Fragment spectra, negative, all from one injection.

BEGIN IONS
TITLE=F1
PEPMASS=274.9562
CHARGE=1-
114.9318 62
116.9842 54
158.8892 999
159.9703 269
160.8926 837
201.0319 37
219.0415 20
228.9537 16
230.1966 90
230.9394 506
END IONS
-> Reads as inorganic or metal-containing ion. Confidence 0.65. RT 9.3 min. CE 35.

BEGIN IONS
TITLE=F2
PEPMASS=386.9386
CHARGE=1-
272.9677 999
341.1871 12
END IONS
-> Reads as inorganic or metal-containing ion. A better scan would help confirm this. Confidence 0.78. RT 9.3 min. CE 35.

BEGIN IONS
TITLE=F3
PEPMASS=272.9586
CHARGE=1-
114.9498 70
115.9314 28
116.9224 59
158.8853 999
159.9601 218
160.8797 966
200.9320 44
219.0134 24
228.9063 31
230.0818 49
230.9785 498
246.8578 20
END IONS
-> Reads as inorganic or metal-containing ion. Confidence 0.65. RT 9.2 min. CE 35.

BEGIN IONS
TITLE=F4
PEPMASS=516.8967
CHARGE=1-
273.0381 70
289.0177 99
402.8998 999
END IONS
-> Reads as inorganic or metal-containing ion. A better scan would help confirm this. Confidence 0.78. RT 9.4 min. CE 35.

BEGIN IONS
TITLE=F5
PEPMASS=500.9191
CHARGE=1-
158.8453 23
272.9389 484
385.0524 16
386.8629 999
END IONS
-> Reads as inorganic or metal-containing ion. Confidence 0.65. RT 9.4 min. CE 35.

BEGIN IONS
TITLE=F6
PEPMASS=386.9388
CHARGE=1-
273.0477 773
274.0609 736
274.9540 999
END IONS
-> Reads as inorganic or metal-containing ion. A better scan would help confirm this. Confidence 0.78. RT 9.4 min. CE 35.

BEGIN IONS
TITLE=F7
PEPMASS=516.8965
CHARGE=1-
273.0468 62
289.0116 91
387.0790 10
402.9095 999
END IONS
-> Reads as inorganic or metal-containing ion. A better scan would help confirm this. Confidence 0.78. RT 9.3 min. CE 35.

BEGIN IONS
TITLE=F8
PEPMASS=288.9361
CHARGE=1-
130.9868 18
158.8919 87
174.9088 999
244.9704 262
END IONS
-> Reads as inorganic or metal-containing ion. A better scan would help confirm this. Confidence 0.78. RT 9.3 min. CE 35.

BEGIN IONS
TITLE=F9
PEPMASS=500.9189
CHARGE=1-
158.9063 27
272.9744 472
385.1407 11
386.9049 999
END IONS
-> Reads as inorganic or metal-containing ion. Confidence 0.80. RT 9.4 min. CE 35.

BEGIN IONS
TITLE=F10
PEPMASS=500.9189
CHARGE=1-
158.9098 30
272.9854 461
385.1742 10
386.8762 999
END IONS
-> Reads as inorganic or metal-containing ion. Confidence 0.65. RT 9.4 min. CE 35.

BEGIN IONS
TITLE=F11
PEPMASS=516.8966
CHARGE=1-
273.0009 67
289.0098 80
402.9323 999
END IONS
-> Reads as inorganic or metal-containing ion. A better scan would help confirm this. Confidence 0.78. RT 9.3 min. CE 35.

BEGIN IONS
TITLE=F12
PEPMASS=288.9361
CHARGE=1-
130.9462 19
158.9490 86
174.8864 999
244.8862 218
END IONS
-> Reads as inorganic or metal-containing ion. Confidence 0.65. RT 9.2 min. CE 35.

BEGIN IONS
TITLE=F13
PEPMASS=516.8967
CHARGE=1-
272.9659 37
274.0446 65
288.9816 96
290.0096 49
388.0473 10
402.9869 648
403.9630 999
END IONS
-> Reads as inorganic or metal-containing ion. Confidence 0.65. RT 9.4 min. CE 35.

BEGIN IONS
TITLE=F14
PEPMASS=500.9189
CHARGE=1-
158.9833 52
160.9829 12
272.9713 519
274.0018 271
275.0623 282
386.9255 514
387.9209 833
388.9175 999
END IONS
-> Reads as inorganic or metal-containing ion. Confidence 0.65. RT 9.4 min. CE 35.

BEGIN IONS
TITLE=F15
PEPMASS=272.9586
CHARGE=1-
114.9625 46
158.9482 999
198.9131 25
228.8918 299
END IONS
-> Reads as inorganic or metal-containing ion. A better scan would help confirm this. Confidence 0.78. RT 9.3 min. CE 35.

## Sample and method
Listed for the study as a whole: Petroselinum crispum, blank sample
Mass spectrometer: LTQ-FT (Thermo Fisher Scientific)
Sample: tissue: shoot; organism: Petroselinum crispum; treatment: cultivation shelf grown, 34S labeled
Title: LC-MS analysis of parsley
